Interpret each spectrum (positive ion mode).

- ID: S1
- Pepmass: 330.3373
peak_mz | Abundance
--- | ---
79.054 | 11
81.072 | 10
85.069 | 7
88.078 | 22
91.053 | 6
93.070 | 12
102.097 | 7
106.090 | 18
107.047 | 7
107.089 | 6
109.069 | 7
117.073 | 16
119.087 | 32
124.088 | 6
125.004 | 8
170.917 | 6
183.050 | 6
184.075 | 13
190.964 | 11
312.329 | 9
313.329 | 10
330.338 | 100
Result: Fragments with one fitting formula: 119.087 C9H11+, 93.070 C7H9+, 79.054 C6H7+. Eluted at 3.0 min.

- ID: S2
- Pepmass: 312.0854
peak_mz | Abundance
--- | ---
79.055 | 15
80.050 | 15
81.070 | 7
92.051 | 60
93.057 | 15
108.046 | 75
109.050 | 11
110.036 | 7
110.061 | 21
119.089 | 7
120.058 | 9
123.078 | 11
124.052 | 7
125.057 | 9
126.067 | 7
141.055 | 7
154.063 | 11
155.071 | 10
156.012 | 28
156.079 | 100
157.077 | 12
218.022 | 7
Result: [M+H]+ of C12H14N4O4S; best candidate, uncertain: Sulfadimethoxine, COc1cc(NS(=O)(=O)c2ccc(N)cc2)nc(OC)n1. The selected precursor is its M+1 isotope peak. (p = 0.53). Eluted at 2.8 min.

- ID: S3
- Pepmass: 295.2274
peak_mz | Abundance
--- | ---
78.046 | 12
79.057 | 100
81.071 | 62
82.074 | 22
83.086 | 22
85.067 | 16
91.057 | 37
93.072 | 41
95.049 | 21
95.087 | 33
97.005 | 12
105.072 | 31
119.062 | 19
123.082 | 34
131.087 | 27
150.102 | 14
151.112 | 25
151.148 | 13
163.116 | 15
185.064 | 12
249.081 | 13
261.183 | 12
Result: The ion is C18H31O3+. Some main peaks are unassigned, so the spectrum may be mixed. Eluted at 2.8 min.

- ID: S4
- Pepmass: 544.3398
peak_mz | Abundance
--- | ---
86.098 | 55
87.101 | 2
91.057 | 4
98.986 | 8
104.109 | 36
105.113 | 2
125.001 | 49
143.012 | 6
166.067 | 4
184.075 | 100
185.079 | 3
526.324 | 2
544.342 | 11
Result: The ion is C28H51NO7P+. This scan alone may not settle the call. Eluted at 3.0 min.

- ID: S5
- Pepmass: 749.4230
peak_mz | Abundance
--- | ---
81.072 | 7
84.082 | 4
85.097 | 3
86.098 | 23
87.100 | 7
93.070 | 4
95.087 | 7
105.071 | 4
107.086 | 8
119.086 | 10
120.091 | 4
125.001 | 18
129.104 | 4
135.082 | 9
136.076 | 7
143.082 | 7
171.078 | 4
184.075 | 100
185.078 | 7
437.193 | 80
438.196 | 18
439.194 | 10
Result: Fragments with one fitting formula: 143.082 C6H11N2O2+, 119.086 C9H11+, 107.086 C8H11+. Eluted at 2.9 min.

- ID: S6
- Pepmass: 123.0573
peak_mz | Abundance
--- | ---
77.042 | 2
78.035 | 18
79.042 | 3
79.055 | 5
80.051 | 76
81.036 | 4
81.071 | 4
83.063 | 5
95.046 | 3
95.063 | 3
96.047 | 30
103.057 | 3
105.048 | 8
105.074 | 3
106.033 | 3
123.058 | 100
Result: Best ion formula, uncertain: C4H12O2P+. Possibly formed in the source. Eluted at 2.7 min.

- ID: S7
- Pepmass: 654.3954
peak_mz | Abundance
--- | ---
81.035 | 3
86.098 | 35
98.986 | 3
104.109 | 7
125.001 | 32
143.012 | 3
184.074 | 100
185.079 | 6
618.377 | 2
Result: Best ion formula, uncertain: C31H61NO11P+. This ion alone may not settle the call. (p = 0.82). Eluted at 3.0 min.
Peak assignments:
- m/z 184.074 C5H15NO4P+

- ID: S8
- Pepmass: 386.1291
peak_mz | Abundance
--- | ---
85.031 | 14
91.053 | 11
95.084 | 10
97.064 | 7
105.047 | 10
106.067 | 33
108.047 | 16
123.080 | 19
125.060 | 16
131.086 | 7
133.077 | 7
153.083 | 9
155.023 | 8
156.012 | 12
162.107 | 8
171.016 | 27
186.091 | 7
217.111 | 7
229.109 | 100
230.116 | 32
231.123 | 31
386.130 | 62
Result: C18H20N5O3S+; most likely C18H19N5O3S as [M+H]+. No structure assigned. (p = 0.78). Eluted at 2.7 min.
Ranked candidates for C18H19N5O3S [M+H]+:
- Nc1ccc(S(=O)(=O)Nc2nc3ccccc3nc2N2CCOCC2)cc1: 0.08
- COc1ccc(C)c(Nc2nccnc2NS(=O)(=O)c2cccc(N)c2)c1: 0.04
- something else: 0.88
Peak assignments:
- m/z 97.064 C6H9O+
- m/z 108.047 C3H10NOS+
- m/z 123.080 C8H11O+
- m/z 125.060 C7H9O2+
- m/z 131.086 C10H11+
- m/z 133.077 C8H9N2+
- m/z 156.012 C6H6NO2S+
- m/z 186.091 C12H12NO+
- m/z 229.109 C12H13N4O+ (loss of C6H7NO2S)
- m/z 231.123 C12H15N4O+ (loss of C6H5NO2S)
- m/z 386.130 precursor

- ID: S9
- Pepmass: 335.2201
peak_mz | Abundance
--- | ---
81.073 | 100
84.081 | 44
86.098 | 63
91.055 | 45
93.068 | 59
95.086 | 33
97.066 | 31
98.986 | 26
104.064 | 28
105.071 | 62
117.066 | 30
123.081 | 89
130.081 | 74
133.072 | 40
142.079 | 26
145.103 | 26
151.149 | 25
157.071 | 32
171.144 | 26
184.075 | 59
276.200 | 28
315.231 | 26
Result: Fragments with one fitting formula: 117.066 C4H9N2O2+, 95.086 C7H11+, 84.081 C5H10N+. Commonly read as 84.081 (lysine or pipecolate immonium), though other structures fit. Eluted at 2.9 min.

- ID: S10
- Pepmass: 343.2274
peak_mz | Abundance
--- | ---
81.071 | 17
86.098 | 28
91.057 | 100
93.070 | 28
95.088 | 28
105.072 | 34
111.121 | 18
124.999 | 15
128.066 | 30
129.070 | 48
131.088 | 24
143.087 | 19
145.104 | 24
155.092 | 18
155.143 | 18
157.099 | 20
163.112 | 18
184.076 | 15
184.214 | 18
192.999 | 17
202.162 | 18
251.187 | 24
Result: Fragments with one fitting formula: 129.070 C10H9+, 93.070 C7H9+. Eluted at 3.0 min.

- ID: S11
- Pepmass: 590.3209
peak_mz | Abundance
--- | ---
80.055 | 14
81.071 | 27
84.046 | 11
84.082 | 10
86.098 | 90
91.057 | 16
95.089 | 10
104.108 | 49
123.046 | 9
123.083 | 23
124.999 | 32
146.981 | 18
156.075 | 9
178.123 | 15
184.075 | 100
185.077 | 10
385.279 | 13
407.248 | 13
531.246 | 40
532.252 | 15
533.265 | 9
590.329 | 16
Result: Best ion formula, uncertain: C30H50NNaO7P+. This scan alone may not settle the call. Eluted at 3.0 min.

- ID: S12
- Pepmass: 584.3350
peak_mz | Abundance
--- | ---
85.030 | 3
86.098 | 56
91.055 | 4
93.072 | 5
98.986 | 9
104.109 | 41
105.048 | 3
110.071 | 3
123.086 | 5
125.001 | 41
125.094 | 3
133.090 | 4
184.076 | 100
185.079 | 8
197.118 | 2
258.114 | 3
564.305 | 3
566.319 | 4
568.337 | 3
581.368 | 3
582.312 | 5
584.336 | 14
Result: Likely the lipid PC 22:5 (C30H50NO8P, [M+H]+). This scan alone may not settle the call. (p = 0.77). Eluted at 2.8 min.
Peak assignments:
- m/z 184.076 C12H10NO+
- m/z 584.336 precursor

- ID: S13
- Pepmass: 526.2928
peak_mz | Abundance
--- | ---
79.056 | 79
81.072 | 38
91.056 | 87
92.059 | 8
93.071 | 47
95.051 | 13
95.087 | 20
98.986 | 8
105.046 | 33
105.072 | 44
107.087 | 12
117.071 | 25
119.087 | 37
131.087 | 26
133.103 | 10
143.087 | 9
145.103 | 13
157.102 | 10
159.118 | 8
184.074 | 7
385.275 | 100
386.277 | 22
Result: Best ion formula, uncertain: C27H45NO7P+. This scan alone may not settle the call. Eluted at 2.9 min.

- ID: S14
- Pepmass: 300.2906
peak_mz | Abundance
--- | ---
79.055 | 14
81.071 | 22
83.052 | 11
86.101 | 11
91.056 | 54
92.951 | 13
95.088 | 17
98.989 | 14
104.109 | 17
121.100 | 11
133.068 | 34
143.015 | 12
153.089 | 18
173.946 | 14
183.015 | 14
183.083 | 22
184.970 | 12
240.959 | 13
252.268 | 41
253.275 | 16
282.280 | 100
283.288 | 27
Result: The ion is C18H38NO2+. Some main peaks are unassigned, so the spectrum may be mixed. Eluted at 2.9 min.

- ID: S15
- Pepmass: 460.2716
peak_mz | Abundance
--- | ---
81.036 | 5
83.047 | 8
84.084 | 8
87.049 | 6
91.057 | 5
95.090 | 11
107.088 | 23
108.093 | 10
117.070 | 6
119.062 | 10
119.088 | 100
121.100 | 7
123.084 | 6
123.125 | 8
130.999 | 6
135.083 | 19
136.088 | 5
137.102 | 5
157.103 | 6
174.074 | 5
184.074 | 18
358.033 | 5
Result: Best ion formula, uncertain: C26H38NO6+. Some main peaks are unassigned, so the spectrum may be mixed. Eluted at 2.8 min.

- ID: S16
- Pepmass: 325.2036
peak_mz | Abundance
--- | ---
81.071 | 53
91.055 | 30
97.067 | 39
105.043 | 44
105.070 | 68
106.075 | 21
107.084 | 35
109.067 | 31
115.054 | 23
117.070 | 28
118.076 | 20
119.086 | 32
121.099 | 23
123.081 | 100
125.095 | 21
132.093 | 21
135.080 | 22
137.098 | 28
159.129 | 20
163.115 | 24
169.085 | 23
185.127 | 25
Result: Fragments with one fitting formula: 123.081 C8H11O+, 119.086 C9H11+, 117.070 C9H9+, 115.054 C9H7+, 105.070 C8H9+, 91.055 C7H7+. Commonly read as 91.055 (benzyl or tropylium), though other structures fit. Eluted at 2.7 min.

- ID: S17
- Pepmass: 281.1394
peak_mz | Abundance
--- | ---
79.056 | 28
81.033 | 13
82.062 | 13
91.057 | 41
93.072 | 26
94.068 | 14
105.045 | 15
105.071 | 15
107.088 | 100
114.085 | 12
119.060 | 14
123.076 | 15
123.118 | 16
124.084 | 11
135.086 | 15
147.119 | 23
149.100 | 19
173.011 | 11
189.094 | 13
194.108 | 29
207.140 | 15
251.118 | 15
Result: Best ion formula, uncertain: C15H21O5+. This scan alone may not settle the call. Some main peaks are unassigned, so the spectrum may be mixed. Eluted at 2.8 min.

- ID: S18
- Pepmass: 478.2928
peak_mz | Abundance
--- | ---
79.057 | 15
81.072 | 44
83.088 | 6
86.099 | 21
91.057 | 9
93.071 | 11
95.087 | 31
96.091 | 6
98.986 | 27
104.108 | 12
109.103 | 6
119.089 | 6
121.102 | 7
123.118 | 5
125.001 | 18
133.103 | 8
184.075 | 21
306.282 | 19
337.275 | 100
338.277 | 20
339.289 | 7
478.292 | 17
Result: The ion is C23H45NO7P+. Eluted at 2.9 min.

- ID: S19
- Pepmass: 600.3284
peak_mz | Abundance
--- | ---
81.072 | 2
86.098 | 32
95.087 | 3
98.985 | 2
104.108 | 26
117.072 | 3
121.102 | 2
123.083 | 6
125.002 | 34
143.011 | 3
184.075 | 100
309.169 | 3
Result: C30H51NO9P+; most likely C30H50NO9P as [M+H]+. No structure assigned. Class: Glycerophospholipids. (p = 0.70). Eluted at 2.7 min.
Peak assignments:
- m/z 184.075 C12H10NO+

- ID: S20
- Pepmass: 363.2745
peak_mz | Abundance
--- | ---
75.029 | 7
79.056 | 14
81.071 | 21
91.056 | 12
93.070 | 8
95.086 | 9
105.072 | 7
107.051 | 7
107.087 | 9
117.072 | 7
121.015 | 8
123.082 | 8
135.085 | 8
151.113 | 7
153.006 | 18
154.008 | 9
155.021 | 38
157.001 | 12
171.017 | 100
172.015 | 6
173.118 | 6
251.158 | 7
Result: Fragments with one fitting formula: 95.086 C7H11+, 93.070 C7H9+. Eluted at 2.7 min.

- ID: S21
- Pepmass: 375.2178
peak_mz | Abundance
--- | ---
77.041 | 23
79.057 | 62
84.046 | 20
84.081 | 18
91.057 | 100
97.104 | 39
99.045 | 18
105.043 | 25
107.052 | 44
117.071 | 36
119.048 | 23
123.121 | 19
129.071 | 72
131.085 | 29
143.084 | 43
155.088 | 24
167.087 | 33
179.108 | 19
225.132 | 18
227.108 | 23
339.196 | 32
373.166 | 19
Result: Precursor loses 2 H2O to 339.196. Fragments with one fitting formula: 117.071 C9H9+, 99.045 C5H7O2+, 84.081 C5H10N+. Commonly read as 84.081 (lysine or pipecolate immonium), though other structures fit. Eluted at 2.7 min.

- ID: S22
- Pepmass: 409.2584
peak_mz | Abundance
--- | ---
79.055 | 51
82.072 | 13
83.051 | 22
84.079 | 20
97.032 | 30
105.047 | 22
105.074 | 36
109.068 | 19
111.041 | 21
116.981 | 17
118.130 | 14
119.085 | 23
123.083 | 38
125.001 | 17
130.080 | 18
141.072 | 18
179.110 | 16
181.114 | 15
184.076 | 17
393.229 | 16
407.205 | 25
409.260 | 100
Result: Fragments with one fitting formula: 119.085 C9H11+, 79.055 C6H7+. Eluted at 2.7 min.

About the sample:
Source: Mus musculus
Instrument: maXis
Health: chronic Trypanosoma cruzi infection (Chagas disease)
Material: heart tissue
Data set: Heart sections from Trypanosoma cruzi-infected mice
